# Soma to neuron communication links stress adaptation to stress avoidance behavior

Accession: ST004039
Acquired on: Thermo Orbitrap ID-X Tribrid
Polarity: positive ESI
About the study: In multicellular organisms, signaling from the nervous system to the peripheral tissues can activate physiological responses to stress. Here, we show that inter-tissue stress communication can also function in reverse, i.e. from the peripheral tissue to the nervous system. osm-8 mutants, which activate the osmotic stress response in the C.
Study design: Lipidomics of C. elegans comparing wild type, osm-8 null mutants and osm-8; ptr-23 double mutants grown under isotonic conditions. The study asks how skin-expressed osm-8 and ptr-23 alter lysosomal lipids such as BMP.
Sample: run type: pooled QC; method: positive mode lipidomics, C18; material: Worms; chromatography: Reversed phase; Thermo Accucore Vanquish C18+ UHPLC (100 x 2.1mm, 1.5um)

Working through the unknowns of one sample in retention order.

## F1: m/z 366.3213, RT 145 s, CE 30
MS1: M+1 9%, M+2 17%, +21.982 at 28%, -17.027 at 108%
dominant, over 50% | 57.0698 [C4H9+] / 71.0855 [C5H11+] / 83.0854 [C6H11+] / 85.1011 [C6H13+]
major, 15 to 50% | 59.0000 / 97.0647 [C6H9O+] / 119.0843 / 133.0870 / 151.0960 [C6H15O4+] / 215.8565
Which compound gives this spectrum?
Best ion formula, uncertain: C19H44NO5+. Estimated probability 0.66.

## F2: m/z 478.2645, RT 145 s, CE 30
dominant, over 50% | 337.2736 [C21H37O3+ loss of CH3NO7]
minor, 4 to 15% | 81.0698 [C6H9+] / 95.0852 [C7H11+] / 338.2780
trace, up to 4% | 55.0540 / 57.0334 / 67.0542 / 69.0697 / 83.0854 / 88.1118 / 97.0648 / 97.1009 / 107.0856 / 109.1010 / 121.1009 / 123.1167 / 133.1011 / 137.1331 / 161.1316 / 245.2266 / 263.2380 / 306.2798
Identity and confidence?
Best ion formula, uncertain: C22H40NO10+. The call may need more than this one scan. Estimated probability 0.64. The spectrum may be mixed.
Candidates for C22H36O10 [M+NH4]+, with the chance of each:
C=CC(C)(CCC=C(C)C)OC1OC(COC(=O)CC(C)(O)CC(=O)O)C(O)C(O)C1O 0.20
other 0.80

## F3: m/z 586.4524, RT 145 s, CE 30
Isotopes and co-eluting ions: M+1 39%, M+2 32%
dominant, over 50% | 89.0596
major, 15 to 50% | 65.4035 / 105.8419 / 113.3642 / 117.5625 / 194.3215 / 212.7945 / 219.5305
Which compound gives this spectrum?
Best ion formula, uncertain: C29H64NO10+. A better scan would help confirm this. Much of the strong signal is not assigned to this ion.

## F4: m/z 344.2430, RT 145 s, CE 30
dominant, over 50% | 88.1120 [C5H14N+]
major, 15 to 50% | 72.9753 / 286.1346
What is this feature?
Best ion formula, uncertain: C18H34NO5+. Estimated probability 0.64. The spectrum may be mixed.

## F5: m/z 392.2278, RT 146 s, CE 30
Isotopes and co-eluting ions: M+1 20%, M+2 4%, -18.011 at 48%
dominant, over 50% | 88.1119 [C5H14N+] / 97.0646 [C6H9O+] / 99.0440 [C5H7O2+] / 113.0599 [C6H9O2+] / 149.0227 [C8H5O3+]
major, 15 to 50% | 54.0157 / 74.8793 / 123.0811 [C8H11O+] / 234.2374
Which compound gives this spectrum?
Best ion formula, uncertain: C18H34NO8+. A better scan would help confirm this. Estimated probability 0.73.

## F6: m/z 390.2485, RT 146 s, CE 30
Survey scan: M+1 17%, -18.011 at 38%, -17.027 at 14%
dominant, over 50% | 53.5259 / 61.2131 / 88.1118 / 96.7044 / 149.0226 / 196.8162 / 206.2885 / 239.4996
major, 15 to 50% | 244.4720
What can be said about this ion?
Best ion formula, uncertain: C19H36NO7+. A better scan would help confirm this. Much of the strong signal is not assigned to this ion.

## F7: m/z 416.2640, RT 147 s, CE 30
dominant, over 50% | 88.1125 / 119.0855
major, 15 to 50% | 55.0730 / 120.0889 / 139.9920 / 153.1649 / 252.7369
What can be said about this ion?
Best ion formula, uncertain: C21H38NO7+. The spectrum may be mixed.

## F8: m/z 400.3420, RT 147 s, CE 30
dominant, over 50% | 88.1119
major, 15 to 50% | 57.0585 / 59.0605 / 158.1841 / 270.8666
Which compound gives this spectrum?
Best ion formula, uncertain: C23H46NO4+. The spectrum may be mixed.

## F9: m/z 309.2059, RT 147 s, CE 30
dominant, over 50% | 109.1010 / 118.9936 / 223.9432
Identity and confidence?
Best ion formula, uncertain: C18H29O4+. A better scan would help confirm this. The spectrum may be mixed.

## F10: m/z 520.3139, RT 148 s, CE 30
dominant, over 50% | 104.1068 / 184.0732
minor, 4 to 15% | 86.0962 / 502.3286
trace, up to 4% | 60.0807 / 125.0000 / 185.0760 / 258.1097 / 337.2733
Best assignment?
By mass alone: 104.1068 C5H14NO+, 86.0962 C5H12N+. No formula scored well. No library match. The spectrum may be mixed.

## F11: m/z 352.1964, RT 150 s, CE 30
dominant, over 50% | 97.0651 [C6H9O+] / 101.0597 [C5H9O2+] / 113.0593 [C6H9O2+] / 329.0548
Best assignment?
Best ion formula, uncertain: C15H30NO8+. Another ion of the same compound would help confirm this. Estimated probability 0.88. The spectrum may be mixed.

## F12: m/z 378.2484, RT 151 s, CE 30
dominant, over 50% | 57.0334 [C3H5O+] / 97.0646 [C6H9O+] / 99.0439 [C5H7O2+] / 113.0599 [C6H9O2+]
major, 15 to 50% | 55.0542 [C4H7+] / 71.0491 [C4H7O+] / 74.0963 / 85.0648 [C5H9O+] / 87.0440 [C4H7O2+] / 101.0596 [C5H9O2+] / 115.0753 [C6H11O2+] / 128.8748 / 149.0956 [C10H13O+] / 212.0996
What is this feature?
Best ion formula, uncertain: C18H36NO7+. Estimated probability 0.81. The spectrum may be mixed.

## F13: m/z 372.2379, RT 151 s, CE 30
dominant, over 50% | 69.0695 [C5H9+] / 83.0856 [C6H11+] / 88.1120 [C5H14N+] / 97.1012 [C7H13+] / 111.1172 [C8H15+]
major, 15 to 50% | 160.1170
Identity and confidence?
Best ion formula, uncertain: C19H34NO6+. Another ion of the same compound would help confirm this. Estimated probability 0.78. The spectrum may be mixed.

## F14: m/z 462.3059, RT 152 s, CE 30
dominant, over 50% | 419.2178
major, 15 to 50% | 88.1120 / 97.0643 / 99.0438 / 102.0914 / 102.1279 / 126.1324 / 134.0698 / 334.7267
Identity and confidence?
By mass alone: 102.1279 C6H16N+, 102.0914 C5H12NO+, 99.0438 C5H7O2+, 97.0643 C6H9O+, 88.1120 C5H14N+. No formula scored well. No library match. The spectrum may be mixed.

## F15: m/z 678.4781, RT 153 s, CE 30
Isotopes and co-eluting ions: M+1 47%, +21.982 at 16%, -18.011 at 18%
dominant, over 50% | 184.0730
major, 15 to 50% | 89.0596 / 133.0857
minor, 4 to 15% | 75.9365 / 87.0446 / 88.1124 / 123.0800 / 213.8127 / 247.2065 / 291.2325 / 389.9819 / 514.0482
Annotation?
By mass alone: 133.0857 C6H13O3+, 89.0596 C4H9O2+, 88.1124 C5H14N+. No formula scored well. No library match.
